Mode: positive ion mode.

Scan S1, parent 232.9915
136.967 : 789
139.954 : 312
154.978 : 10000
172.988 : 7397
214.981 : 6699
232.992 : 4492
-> Reads as inorganic or metal-containing ion. Retention time: 0.3 min.

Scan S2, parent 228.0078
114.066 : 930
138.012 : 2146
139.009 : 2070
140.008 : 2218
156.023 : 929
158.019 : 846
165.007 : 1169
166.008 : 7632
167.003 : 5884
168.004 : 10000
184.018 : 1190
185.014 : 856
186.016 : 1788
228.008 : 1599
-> Ranked ion formulas (unconfirmed): C7H6N3O4S+ (66% of fragment height). Mass differences fit CO2 to 184.018. Retention time: 0.4 min.

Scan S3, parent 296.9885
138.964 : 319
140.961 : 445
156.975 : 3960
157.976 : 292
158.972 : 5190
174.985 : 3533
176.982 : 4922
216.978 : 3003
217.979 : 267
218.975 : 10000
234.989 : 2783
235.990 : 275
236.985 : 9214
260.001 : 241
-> Reads as inorganic or metal-containing ion. Retention time: 0.4 min.

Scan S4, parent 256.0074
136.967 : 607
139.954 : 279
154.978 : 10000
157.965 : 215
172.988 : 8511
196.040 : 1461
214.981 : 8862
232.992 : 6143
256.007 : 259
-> Reads as inorganic or metal-containing ion. This scan alone may not settle the call. Retention time: 0.4 min.

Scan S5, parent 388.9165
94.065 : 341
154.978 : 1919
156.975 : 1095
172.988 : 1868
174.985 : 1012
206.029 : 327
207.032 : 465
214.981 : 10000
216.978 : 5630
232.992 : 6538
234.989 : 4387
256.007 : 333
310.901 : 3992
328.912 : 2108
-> Reads as inorganic or metal-containing ion. Retention time: 0.4 min.

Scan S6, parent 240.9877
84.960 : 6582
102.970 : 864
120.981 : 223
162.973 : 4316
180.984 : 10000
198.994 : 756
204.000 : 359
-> Reads as inorganic or metal-containing ion. Retention time: 0.4 min.

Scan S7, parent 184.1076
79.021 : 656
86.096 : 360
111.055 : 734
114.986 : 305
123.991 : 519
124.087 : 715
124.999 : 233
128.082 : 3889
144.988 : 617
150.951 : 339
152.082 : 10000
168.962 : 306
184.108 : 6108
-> C8H14N3O2+; most likely C8H13N3O2 as [M+H]+. No structure assigned. Retention time: 0.5 min.
Peaks: 111.055: C5H7N2O+ (loss of C3H7NO); 124.087: C6H10N3+ (loss of C2H4O2); 128.082: C5H10N3O+ (loss of C3H4O); 152.082: C7H10N3O+ (loss of CH4O); 184.108: C8H14N3O2+ precursor

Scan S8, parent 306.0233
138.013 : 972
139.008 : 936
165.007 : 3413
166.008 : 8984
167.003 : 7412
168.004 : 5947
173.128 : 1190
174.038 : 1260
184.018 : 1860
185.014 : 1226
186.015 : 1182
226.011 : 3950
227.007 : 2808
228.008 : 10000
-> No annotation. Retention time: 0.5 min.

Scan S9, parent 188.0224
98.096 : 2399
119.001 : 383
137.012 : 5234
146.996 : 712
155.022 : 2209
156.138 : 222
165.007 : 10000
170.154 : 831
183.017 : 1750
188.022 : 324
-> Probably not a sample metabolite as such: calcium adduct ion, CaC5H10NO4+. Retention time: 0.5 min.

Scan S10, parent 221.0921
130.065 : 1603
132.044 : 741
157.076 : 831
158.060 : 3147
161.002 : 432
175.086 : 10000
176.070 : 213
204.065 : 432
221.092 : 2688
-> Tentatively Oxindolylalanine, NC(CC1C(=O)Nc2ccccc21)C(=O)O (C11H12N2O3, [M+H]+). Class: Indoles and derivatives. Retention time: 0.6 min.
Ranked candidates for C11H12N2O3 [M+H]+: Oxindolylalanine, NC(CC1C(=O)Nc2ccccc21)C(=O)O (0.64); O=C(O)C1CC2c3ccccc3NOC2N1 (0.04); 2-(3-amino-2-oxo-3,4-dihydro-1H-quinolin-4-yl)acetic acid, NC1C(=O)Nc2ccccc2C1CC(=O)O (0.04); O=C(O)C1CC2(O)c3ccccc3NC2N1 (0.03); not listed (0.25)
Peaks: 130.065: C9H8N+ (loss of C2H5NO3); 132.044: C8H6NO+ (loss of C3H7NO2); 157.076: C10H9N2+ (loss of CH2O2 + H2O); 158.060: C10H8NO+ (loss of CH5NO2); 175.086: C10H11N2O+ (loss of CH2O2); 204.065: C11H10NO3+ (loss of NH3); 221.092: C11H13N2O3+ precursor

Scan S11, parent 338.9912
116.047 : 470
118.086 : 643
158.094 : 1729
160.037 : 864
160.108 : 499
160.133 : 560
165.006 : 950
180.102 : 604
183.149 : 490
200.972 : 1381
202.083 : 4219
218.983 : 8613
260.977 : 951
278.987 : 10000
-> Reads as inorganic or metal-containing ion. Retention time: 0.6 min.

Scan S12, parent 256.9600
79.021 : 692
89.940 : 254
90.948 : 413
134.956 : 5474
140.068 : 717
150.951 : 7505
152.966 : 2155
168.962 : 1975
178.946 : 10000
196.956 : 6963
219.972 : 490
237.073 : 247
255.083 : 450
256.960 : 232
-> Reads as inorganic or metal-containing ion. Retention time: 0.6 min.

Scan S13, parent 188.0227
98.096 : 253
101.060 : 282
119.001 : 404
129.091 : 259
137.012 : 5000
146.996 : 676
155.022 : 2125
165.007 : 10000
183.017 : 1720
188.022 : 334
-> Probably not a sample metabolite as such: calcium adduct ion, CaC5H10NO4+. Retention time: 0.6 min.

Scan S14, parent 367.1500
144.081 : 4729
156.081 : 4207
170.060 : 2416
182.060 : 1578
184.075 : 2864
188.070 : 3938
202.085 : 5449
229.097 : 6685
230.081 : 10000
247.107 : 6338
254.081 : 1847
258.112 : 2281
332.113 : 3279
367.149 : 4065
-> Likely 1-beta-D-Glucopyranosyl-L-tryptophan, NC(Cc1cn(C2OC(CO)C(O)C(O)C2O)c2ccccc12)C(=O)O or a close isomer (C17H22N2O7, [M+H]+). Retention time: 0.7 min.
Ranked candidates for C17H22N2O7 [M+H]+: Tryptophan 2-C-mannoside, NC(Cc1c(C2OC(CO)C(O)C(O)C2O)[nH]c2ccccc12)C(=O)O (0.30); O=C(O)C1Cc2c([nH]c3ccccc23)C(C(O)C(O)C(O)C(O)CO)N1 (0.12); 1-beta-D-Glucopyranosyl-L-tryptophan, NC(Cc1cn(C2OC(CO)C(O)C(O)C2O)c2ccccc12)C(=O)O (0.10); not listed (0.48)
Peaks: 144.081: C10H10N+; 156.081: C11H10N+; 170.060: C11H8NO+; 182.060: C12H8NO+; 184.075: C12H10NO+; 188.070: C11H10NO2+; 202.085: C12H12NO2+; 229.097: C13H13N2O2+; 230.081: C13H12NO3+; 247.107: C13H15N2O3+; 254.081: C15H12NO3+; 258.112: C15H16NO3+; 332.113: C17H18NO6+ (loss of H2O + NH3); 367.149: C17H23N2O7+ precursor

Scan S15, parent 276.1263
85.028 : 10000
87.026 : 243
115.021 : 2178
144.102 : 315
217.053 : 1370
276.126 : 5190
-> Tentative composition C12H22NO4S+. Retention time: 0.7 min.
Peaks: 85.028: C4H5O2+; 115.021: C5H7OS+; 217.053: C9H13O4S+ (loss of C3H9N); 276.126: C12H22NO4S+ precursor

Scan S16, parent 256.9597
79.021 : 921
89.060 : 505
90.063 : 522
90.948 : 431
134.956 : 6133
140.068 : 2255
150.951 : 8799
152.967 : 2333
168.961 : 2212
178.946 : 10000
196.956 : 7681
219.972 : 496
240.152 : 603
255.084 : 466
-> Reads as inorganic or metal-containing ion. Retention time: 0.7 min.

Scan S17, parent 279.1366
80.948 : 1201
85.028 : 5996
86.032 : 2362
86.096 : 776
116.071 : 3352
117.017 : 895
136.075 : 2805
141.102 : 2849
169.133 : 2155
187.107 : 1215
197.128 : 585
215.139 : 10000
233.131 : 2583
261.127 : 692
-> Ranked ion formulas (unconfirmed): C11H23N2O4S+ (80% of fragment height). Top candidate: [M+H]+ of C11H22N2O4S. Under C11H23N2O4S+: peaks explained: 261.127 C11H21N2O3S+, 233.131 C10H21N2O2S+, 215.139 C10H19N2O3+, 197.128 C10H17N2O2+, 187.107 C8H15N2O3+, 169.133 C9H17N2O+, 141.102 C7H13N2O+, 136.075 C8H10NO+, 116.071 C5H10NO2+, 86.096 C5H12N+, 85.028 C4H5O2+. Mass differences fit CH2O2 to 233.131. Retention time: 0.7 min.

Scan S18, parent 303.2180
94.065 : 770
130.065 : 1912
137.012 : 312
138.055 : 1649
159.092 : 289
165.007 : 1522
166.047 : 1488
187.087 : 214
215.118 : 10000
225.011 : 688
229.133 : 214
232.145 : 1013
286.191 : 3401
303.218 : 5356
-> Ranked ion formulas (unconfirmed): C17H27N4O+ (62% of fragment height). Top candidate: [M+H]+ of C17H26N4O. Under C17H27N4O+: assigned ions: 286.191 C17H24N3O+, 232.145 C13H18N3O+, 215.118 C13H15N2O+, 130.065 C9H8N+, 94.065 C6H8N+. Mass differences fit NH3 to 286.191. Retention time: 0.7 min.

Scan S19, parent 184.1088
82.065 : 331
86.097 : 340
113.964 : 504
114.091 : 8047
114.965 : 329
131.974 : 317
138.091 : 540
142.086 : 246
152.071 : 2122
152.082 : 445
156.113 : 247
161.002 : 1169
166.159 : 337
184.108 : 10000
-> C8H14N3O2+; most likely C8H13N3O2 as [M+H]+. No structure assigned. Retention time: 0.7 min.
Peaks: 82.065: C5H8N+; 86.097: C5H12N+ (loss of C3H2N2O2); 114.091: C6H12NO+ (loss of C2H2N2O); 152.082: C7H10N3O+ (loss of CH4O); 184.108: C8H14N3O2+ precursor

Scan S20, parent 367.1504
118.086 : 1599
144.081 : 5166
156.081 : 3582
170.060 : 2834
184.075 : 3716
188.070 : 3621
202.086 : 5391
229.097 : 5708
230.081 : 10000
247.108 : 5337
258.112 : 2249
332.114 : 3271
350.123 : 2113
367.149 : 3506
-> Ranked ion formulas (unconfirmed): C17H23N2O7+ (100% of fragment height). Top candidate: [M+H]+ of C17H22N2O7. Under C17H23N2O7+: assigned ions: 350.123 C17H20NO7+, 332.114 C17H18NO6+, 258.112 C15H16NO3+, 247.108 C13H15N2O3+, 230.081 C13H12NO3+, 229.097 C13H13N2O2+, 202.086 C12H12NO2+, 188.070 C11H10NO2+, 184.075 C12H10NO+, 170.060 C11H8NO+, 156.081 C11H10N+, 144.081 C10H10N+, 118.086 C5H12NO2+. Mass differences fit NH3 to 350.123, H2O + NH3 to 332.114. Retention time: 0.8 min.

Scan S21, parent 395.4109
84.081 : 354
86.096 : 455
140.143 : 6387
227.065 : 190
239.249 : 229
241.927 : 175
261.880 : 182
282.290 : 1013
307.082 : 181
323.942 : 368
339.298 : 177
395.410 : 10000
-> Likely HALS: 61260-55-7, CC1(C)CC(NCCCCCCNC2CC(C)(C)NC(C)(C)C2)CC(C)(C)N1 (C24H50N4, [M+H]+). Retention time: 0.8 min.
Ranked candidates for C24H50N4 [M+H]+: HALS: 61260-55-7, CC1(C)CC(NCCCCCCNC2CC(C)(C)NC(C)(C)C2)CC(C)(C)N1 (0.72); CC1NC(C)(C)CC(NCCCCCCNC2CC(C)(C)NC(C)C2C)C1C (0.05); not listed (0.23)
Peaks: 84.081: C5H10N+ tetrahydropyridinium (piperidine type); 86.096: C5H12N+; 140.143: C9H18N+ (piece *C1CC(C)(C)NC(C)(C)C1); 282.290: C17H36N3+; 395.410: C24H51N4+ precursor

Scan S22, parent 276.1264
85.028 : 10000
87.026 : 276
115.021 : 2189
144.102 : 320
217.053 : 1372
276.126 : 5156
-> Tentative composition C12H22NO4S+. Retention time: 0.8 min.
Peaks: 85.028: C4H5O2+; 115.021: C5H7OS+; 217.053: C9H13O4S+ (loss of C3H9N); 276.126: C12H22NO4S+ precursor

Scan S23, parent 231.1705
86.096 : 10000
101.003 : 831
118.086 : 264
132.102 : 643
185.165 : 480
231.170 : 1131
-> [M+H]+ of C11H22N2O3; a weak lead is H-Ile-Val-OH, CCC(C)C(N)C(=O)NC(C(=O)O)C(C)C or something close to it. Retention time: 0.8 min.
Ranked candidates for C11H22N2O3 [M+H]+: H-Ile-Val-OH, CCC(C)C(N)C(=O)NC(C(=O)O)C(C)C (0.51); Leucylvaline, CC(C)CC(N)C(=O)NC(C(=O)O)C(C)C (0.06); not listed (0.43)
Peaks: 86.096: C5H12N+; 132.102: C6H14NO2+ (loss of C5H9NO); 185.165: C10H21N2O+ (loss of CH2O2); 231.170: C11H23N2O3+ precursor

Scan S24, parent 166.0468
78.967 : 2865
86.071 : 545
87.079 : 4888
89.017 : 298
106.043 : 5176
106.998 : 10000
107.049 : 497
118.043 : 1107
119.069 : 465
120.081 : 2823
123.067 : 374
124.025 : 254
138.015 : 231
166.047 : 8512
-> Tentatively 2-[2-(methyldisulfanyl)ethyl]guanidine, CSSCCN=C(N)N (C4H11N3S2, [M+H]+). Retention time: 0.8 min.
Ranked candidates for C4H11N3S2 [M+H]+: 2-[2-(methyldisulfanyl)ethyl]guanidine, CSSCCN=C(N)N (0.67); not listed (0.33)
Peaks: 78.967: CH3S2+ (loss of C3H9N3); 86.071: C3H8N3+ (loss of CH4S2); 106.998: C3H7S2+ (loss of CH5N3); 118.043: C3H8N3S+ (loss of CH4S); 166.047: C4H12N3S2+ precursor

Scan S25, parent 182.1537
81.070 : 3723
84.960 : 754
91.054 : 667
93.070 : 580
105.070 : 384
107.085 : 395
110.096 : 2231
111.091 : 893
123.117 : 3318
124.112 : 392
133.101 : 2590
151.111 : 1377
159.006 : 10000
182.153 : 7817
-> The ion is C11H20NO+. Retention time: 0.8 min.
Peaks: 81.070: C6H9+; 91.054: C7H7+ (loss of C4H13NO); 93.070: C7H9+ (loss of C4H11NO); 110.096: C7H12N+ (loss of C4H8O); 123.117: C9H15+ (loss of C2H5NO); 133.101: C10H13+ (loss of CH7NO); 151.111: C10H15O+ (loss of CH5N); 182.153: C11H20NO+ precursor

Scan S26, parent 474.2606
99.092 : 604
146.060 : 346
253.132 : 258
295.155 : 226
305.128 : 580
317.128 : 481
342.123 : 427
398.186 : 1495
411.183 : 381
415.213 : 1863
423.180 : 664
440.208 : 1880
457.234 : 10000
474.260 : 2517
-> C26H32N7O2+; most likely C26H31N7O2 as [M+H]+. No structure assigned. Retention time: 0.9 min.
Peaks: 99.092: C5H11N2+; 305.128: C19H17N2O2+; 317.128: C20H17N2O2+; 342.123: C21H16N3O2+; 415.213: C25H27N4O2+ (loss of CH5N3); 457.234: C26H29N6O2+ (loss of NH3); 474.260: C26H32N7O2+ precursor

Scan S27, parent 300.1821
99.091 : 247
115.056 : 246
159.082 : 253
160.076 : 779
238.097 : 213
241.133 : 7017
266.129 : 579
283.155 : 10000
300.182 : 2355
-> C16H22N5O+; most likely C16H21N5O as [M+H]+. No structure assigned. Retention time: 0.9 min.
Ranked candidates for C16H21N5O [M+H]+: N=C(N)NCCCCC1=NCCc2c1[nH]c1cc(O)ccc21 (in silico) (0.11); N=C(N)NCCCCC1=NCCc2c1[nH]c1ccc(O)cc21 (in silico) (0.03); not listed (0.86)
Peaks: 160.076: C10H10NO+; 241.133: C15H17N2O+ (loss of CH5N3); 283.155: C16H19N4O+ (loss of NH3); 300.182: C16H22N5O+ precursor

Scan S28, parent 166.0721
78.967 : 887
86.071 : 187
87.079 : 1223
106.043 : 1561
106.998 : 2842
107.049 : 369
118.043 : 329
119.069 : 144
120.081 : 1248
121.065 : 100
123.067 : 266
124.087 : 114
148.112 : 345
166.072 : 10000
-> Mass differences fit C3H9N to 106.998. Low-mass fragments fit 120.081 C8H10N+, 86.071 C3H8N3+. Commonly read as 120.081 (phenylalanine immonium), though other structures fit. Retention time: 0.9 min.

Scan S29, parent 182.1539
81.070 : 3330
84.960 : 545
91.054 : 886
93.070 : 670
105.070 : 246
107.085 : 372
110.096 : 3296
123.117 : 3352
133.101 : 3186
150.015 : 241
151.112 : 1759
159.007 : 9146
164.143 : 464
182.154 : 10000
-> The ion is C11H20NO+. Retention time: 0.9 min.
Peaks: 81.070: C6H9+; 91.054: C7H7+ (loss of C4H13NO); 93.070: C7H9+ (loss of C4H11NO); 107.085: C8H11+ (loss of C3H9NO); 110.096: C7H12N+ (loss of C4H8O); 123.117: C9H15+ (loss of C2H5NO); 133.101: C10H13+ (loss of CH7NO); 151.112: C10H15O+ (loss of CH5N); 164.143: C11H18N+ (loss of H2O); 182.154: C11H20NO+ precursor

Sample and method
Sample origin: Tunicata
MS platform: 6545 Q-TOF LC/MS
Preparation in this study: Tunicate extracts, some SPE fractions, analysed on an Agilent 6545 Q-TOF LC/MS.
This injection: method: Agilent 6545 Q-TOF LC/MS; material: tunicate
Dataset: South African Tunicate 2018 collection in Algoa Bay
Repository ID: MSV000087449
